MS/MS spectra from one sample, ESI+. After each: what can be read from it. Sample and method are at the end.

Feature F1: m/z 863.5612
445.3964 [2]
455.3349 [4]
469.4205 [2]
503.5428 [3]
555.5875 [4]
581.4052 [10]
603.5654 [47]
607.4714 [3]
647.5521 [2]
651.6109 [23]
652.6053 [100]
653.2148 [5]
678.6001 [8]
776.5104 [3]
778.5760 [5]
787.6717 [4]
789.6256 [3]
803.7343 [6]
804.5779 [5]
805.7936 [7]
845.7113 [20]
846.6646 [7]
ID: The ion is C45H84O13P+. This ion alone may not settle the call. RT = 2982 s

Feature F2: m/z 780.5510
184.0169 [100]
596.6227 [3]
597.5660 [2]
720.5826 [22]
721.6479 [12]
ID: Probably PC 36:5, C44H78NO8P, as [M+H]+. Estimated probability 0.74. RT = 2989 s.
Peaks: 184.0169 C7H7NO3P+

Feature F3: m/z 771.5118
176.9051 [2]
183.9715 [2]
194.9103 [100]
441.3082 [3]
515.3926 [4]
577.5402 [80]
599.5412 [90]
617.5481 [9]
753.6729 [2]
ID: Tentative composition C42H76O10P+. A better scan would help confirm this. RT = 2990 s

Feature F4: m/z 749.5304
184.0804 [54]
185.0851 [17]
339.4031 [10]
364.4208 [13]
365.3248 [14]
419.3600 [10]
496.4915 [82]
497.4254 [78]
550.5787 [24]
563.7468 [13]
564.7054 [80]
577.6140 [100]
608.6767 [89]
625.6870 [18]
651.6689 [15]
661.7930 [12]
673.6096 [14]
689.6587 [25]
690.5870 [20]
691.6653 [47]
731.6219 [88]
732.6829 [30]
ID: Tentative composition C40H78O10P+. A better scan would help confirm this. Some main peaks are unassigned, so the spectrum may be mixed. RT = 2994 s

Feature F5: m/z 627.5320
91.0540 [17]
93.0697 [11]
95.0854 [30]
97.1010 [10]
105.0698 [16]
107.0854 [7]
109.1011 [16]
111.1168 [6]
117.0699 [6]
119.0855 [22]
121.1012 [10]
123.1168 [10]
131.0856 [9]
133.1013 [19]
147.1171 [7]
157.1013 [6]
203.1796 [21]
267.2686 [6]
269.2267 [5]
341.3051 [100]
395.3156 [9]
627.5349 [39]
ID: Tentative composition C41H71O4+. RT = 2995 s.
Peaks: 91.0540 C7H7+ | 93.0697 C7H9+ | 95.0854 C7H11+ | 97.1010 C7H13+ | 105.0698 C8H9+ | 107.0854 C8H11+ | 109.1011 C8H13+ | 111.1168 C8H15+ | 117.0699 C9H9+ | 119.0855 C9H11+ | 121.1012 C9H13+ | 123.1168 C9H15+ | 131.0856 C10H11+ | 133.1013 C10H13+ | 147.1171 C11H15+ | 157.1013 C12H13+ | 203.1796 C15H23+ | 267.2686 C18H35O+ | 269.2267 C20H29+ | 341.3051 C21H41O3+ | 395.3156 C24H43O4+ | 627.5349 C41H71O4+ precursor

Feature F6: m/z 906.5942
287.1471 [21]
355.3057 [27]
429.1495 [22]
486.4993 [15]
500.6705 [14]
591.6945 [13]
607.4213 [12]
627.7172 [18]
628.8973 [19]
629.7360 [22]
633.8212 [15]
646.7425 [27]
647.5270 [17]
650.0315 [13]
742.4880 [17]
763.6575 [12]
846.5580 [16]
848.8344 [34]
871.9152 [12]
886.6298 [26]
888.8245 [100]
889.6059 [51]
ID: Tentative composition C47H87NO13P+. The selected precursor is its M+2 isotope peak. RT = 3003 s

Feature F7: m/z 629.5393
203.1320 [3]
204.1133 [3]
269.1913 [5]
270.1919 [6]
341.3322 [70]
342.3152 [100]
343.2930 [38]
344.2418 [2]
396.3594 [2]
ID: Tentative composition C41H71O4+. The selected precursor is its M+2 isotope peak. RT = 3003 s

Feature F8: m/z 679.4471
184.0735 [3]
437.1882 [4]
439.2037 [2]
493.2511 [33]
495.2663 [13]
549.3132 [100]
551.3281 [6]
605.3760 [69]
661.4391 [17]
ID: Neutral losses: H2O to 661.4391. Formula candidates: C42H64O5P+ (100% of fragment height); C32H63N4O11+ (100% of fragment height). RT = 3008 s

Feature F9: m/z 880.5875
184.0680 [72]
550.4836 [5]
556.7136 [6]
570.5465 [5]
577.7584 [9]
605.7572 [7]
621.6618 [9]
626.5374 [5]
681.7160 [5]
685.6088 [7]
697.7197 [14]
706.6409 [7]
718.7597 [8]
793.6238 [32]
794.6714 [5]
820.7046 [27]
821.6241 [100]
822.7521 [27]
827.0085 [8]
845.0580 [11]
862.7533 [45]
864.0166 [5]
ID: Tentative composition C45H87NO13P+. A better scan would help confirm this. RT = 3022 s

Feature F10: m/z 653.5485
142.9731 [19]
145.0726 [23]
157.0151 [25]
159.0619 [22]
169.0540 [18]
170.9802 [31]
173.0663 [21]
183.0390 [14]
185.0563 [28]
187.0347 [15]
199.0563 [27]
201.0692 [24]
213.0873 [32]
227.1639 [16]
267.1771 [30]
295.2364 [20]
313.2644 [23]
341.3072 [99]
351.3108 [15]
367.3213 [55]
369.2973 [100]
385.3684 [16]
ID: The ion is C43H73O4+. A better scan would help confirm this. RT = 3024 s

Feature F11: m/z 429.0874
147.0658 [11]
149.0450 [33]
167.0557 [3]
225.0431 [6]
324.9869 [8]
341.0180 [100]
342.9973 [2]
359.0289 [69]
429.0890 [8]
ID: Likely siloxane background ion. Estimated probability 0.95. RT = 3029 s

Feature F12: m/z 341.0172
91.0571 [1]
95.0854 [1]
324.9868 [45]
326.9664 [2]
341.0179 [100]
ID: Formula candidates: C14H14ClN2O2S2+ (84% of fragment height). RT = 3032 s

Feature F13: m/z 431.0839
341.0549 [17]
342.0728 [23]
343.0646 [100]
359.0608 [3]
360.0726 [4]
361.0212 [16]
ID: Formula candidates: C19H19N4O4S2+ (96% of fragment height). RT = 3035 s

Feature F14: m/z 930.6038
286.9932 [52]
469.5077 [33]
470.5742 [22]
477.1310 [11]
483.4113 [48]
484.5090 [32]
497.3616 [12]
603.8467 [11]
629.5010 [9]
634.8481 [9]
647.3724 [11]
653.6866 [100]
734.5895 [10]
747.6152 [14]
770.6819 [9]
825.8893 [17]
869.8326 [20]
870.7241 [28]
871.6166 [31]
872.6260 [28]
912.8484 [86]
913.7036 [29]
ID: Tentative composition C49H89NO13P+. RT = 3043 s

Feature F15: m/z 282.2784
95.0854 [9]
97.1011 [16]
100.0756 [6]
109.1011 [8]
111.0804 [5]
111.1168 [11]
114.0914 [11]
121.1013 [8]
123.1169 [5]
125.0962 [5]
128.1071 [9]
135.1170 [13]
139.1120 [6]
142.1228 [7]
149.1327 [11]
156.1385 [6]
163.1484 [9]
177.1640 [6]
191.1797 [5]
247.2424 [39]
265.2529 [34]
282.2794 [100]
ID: Tentatively the lipid FA 18:1 amide (C18H35NO, [M+H]+). Estimated probability 0.61. RT = 3047 s.
Peaks: 95.0854 C7H11+ | 97.1011 C7H13+ | 100.0756 C5H10NO+ | 109.1011 C8H13+ | 111.0804 C7H11O+ | 111.1168 C8H15+ | 114.0914 C6H12NO+ | 121.1013 C9H13+ | 123.1169 C9H15+ | 125.0962 C8H13O+ | 128.1071 C7H14NO+ | 135.1170 C10H15+ | 139.1120 C9H15O+ | 142.1228 C8H16NO+ | 149.1327 C11H17+ | 156.1385 C9H18NO+ | 247.2424 C18H31+ (H2O + NH3 lost) | 265.2529 C18H33O+ (NH3 lost) | 282.2794 C18H36NO+ precursor

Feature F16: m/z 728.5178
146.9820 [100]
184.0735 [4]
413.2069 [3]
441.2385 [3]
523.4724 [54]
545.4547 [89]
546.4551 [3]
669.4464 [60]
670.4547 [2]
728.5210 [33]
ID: C38H76NNaO8P+; most likely C38H76NO8P as [M+Na]+. No structure assigned. Class: Glycerophospholipids. Estimated probability 0.90. RT = 3056 s.
Peaks: 146.9820 C2H5NaO4P+ | 669.4464 C35H67NaO8P+ (C3H9N lost) | 728.5210 C38H76NNaO8P+ precursor

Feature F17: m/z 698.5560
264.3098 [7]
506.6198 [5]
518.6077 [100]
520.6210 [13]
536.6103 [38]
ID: Tentative composition C40H76NO8+. A better scan would help confirm this. Some main peaks are unassigned, so the spectrum may be mixed. RT = 3061 s

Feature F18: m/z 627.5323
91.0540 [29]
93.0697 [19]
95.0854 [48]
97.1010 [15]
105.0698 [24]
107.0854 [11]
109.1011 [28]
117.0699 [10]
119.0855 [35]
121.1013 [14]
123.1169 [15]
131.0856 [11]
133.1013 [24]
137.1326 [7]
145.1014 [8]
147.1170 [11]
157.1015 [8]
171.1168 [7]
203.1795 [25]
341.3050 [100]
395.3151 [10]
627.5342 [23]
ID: Tentative composition C41H71O4+. RT = 3063 s.
Peaks: 91.0540 C7H7+ | 93.0697 C7H9+ | 95.0854 C7H11+ | 97.1010 C7H13+ | 105.0698 C8H9+ | 107.0854 C8H11+ | 109.1011 C8H13+ | 117.0699 C9H9+ | 119.0855 C9H11+ | 121.1013 C9H13+ | 123.1169 C9H15+ | 131.0856 C10H11+ | 133.1013 C10H13+ | 137.1326 C10H17+ | 145.1014 C11H13+ | 147.1170 C11H15+ | 157.1015 C12H13+ | 171.1168 C13H15+ | 203.1795 C15H23+ | 341.3050 C21H41O3+ | 395.3151 C24H43O4+ | 627.5342 C41H71O4+ precursor

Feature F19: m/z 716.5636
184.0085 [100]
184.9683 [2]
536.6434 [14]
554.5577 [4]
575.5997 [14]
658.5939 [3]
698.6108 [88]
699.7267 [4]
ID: Tentatively the lipid HexCer 34:1;O3 (C40H77NO9, [M+H]+). A better scan would help confirm this. Estimated probability 0.62. RT = 3068 s.
Peaks: 184.0085 C3H6NO8+

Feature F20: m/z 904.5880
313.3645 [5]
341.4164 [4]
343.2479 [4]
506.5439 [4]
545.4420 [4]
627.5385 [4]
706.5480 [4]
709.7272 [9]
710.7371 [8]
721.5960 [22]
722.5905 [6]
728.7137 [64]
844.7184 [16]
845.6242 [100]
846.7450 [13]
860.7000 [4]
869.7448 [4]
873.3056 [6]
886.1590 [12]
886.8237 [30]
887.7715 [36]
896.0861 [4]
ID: Tentative composition C47H87NO13P+. RT = 3071 s

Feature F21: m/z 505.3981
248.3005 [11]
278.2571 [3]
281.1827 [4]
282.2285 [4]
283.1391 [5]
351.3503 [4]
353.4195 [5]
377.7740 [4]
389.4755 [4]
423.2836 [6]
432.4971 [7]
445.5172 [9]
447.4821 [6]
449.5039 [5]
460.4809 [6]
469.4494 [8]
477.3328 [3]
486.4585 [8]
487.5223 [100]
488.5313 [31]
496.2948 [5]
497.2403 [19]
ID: The ion is C30H53N2O4+. A better scan would help confirm this. RT = 3076 s

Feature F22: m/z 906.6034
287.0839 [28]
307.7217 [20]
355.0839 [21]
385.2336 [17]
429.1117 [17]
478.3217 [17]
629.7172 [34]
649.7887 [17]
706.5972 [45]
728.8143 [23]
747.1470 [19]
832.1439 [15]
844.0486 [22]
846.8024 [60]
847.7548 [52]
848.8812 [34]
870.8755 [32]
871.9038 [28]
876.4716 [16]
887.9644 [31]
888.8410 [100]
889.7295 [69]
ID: Tentative composition C47H89NO13P+. A better scan would help confirm this. Some main peaks are unassigned, so the spectrum may be mixed. RT = 3086 s

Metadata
Organism or sample type: Homo sapiens
Mass spectrometer: LTQ Orbitrap Velos
Study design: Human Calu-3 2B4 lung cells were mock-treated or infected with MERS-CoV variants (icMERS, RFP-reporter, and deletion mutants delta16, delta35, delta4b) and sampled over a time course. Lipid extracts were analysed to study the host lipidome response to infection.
Material: Calu-3 2B4 cells
Method: lipidomics, positive mode
Treatment: mock infection
Time: 0 hours
Title: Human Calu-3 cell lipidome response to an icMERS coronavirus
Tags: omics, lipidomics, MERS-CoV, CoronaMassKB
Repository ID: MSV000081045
